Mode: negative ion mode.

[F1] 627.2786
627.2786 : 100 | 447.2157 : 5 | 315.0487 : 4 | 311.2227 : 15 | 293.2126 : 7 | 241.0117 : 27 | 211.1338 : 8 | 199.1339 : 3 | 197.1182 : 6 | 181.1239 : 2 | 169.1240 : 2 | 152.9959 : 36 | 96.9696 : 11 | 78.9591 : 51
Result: A weak lead: LPI 18:2;O2, C27H49O14P, [M-H]-. (p = 0.58). CE 27.5.
Annotated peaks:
627.2786 = C27H48O14P- (precursor)
447.2157 = C21H36O8P-
315.0487 = C9H16O10P-
293.2126 = C18H29O3-
241.0117 = C6H10O8P-
211.1338 = C12H19O3-
199.1339 = C11H19O3-
197.1182 = C11H17O3-
152.9959 = C3H6O5P-
96.9696 = H2O4P-
78.9591 = O3P-

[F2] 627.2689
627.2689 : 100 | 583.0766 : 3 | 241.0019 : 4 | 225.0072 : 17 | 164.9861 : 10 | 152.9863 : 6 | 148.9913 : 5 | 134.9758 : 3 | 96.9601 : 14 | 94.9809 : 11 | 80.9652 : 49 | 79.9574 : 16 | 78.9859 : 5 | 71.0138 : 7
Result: C27H47O14S-; most likely C27H48O14S as [M-H]-. No structure assigned. (p = 0.86). CE 27.5.
Annotated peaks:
627.2689 = C27H47O14S- (precursor)
225.0072 = C6H9O7S-
164.9861 = C4H5O5S-
152.9863 = C3H5O5S-
148.9913 = C4H5O4S-
134.9758 = C3H3O4S-
96.9601 = HO4S-
94.9809 = CH3O3S-
80.9652 = HO3S-
78.9859 = CH3O2S-
71.0138 = C3H3O2-

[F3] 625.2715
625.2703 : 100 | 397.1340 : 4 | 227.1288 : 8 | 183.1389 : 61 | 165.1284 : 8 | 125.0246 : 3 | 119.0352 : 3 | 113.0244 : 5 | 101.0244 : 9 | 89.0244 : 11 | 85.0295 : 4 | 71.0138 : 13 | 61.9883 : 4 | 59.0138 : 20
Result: Best ion formula, uncertain: C27H45O16-. CE 27.5.
Annotated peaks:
625.2703 = C27H45O16- (precursor)
227.1288 = C12H19O4-
183.1389 = C11H19O2-
165.1284 = C11H17O-
125.0246 = C6H5O3-
119.0352 = C4H7O4-
113.0244 = C5H5O3-
101.0244 = C4H5O3-
89.0244 = C3H5O3-
85.0295 = C4H5O2-
71.0138 = C3H3O2-
59.0138 = C2H3O2-

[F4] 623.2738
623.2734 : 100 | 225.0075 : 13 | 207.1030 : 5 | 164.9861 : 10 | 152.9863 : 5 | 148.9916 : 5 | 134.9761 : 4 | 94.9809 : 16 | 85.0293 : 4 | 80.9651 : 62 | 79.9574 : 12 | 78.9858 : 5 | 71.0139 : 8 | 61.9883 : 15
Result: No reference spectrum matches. Formula: undetermined. Fragments with one fitting formula: 85.0293 C4H5O2-, 71.0139 C3H3O2-. CE 27.5.

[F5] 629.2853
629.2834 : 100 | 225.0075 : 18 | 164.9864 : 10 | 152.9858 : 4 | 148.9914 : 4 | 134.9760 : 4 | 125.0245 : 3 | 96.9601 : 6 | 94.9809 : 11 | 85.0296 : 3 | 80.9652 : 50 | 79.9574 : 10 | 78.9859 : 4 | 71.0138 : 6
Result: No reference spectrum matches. Formula: undetermined. Fragments with one fitting formula: 125.0245 C6H5O3-, 85.0296 C4H5O2-, 71.0138 C3H3O2-. CE 27.5.

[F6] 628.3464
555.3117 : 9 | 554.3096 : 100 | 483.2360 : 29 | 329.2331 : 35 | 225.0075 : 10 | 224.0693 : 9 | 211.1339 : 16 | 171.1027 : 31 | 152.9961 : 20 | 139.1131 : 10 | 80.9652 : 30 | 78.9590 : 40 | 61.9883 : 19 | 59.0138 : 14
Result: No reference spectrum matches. Formula: undetermined. Fragments with one fitting formula: 139.1131 C9H15O-, 59.0138 C2H3O2-. CE 27.5.

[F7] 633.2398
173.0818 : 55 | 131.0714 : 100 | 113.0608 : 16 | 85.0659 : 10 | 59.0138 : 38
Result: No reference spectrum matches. Formula: undetermined. Fragments with one fitting formula: 131.0714 C6H11O3-, 113.0608 C6H9O2-, 85.0659 C5H9O-, 59.0138 C2H3O2-. CE 27.5.

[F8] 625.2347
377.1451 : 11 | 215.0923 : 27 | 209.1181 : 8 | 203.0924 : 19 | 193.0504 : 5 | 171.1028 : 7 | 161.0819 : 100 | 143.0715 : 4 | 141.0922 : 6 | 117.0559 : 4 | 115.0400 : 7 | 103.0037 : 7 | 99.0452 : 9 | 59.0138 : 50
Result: Best ion formula, uncertain: C26H41O17-. (p = 0.52). CE 27.5.
Annotated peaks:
215.0923 = C10H15O5-
209.1181 = C12H17O3-
203.0924 = C9H15O5-
193.0504 = C10H9O4-
171.1028 = C9H15O3-
161.0819 = C7H13O4-
143.0715 = C7H11O3-
141.0922 = C8H13O2-
117.0559 = C5H9O3-
115.0400 = C5H7O3-
103.0037 = C3H3O4-
99.0452 = C5H7O2-
59.0138 = C2H3O2-

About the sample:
Source given for the study: Boehmeria nivea
Acquired on: Q Exactive
Dataset: Reference metabolome of Boehmeria nivea, several tissues, redundant spectra removed
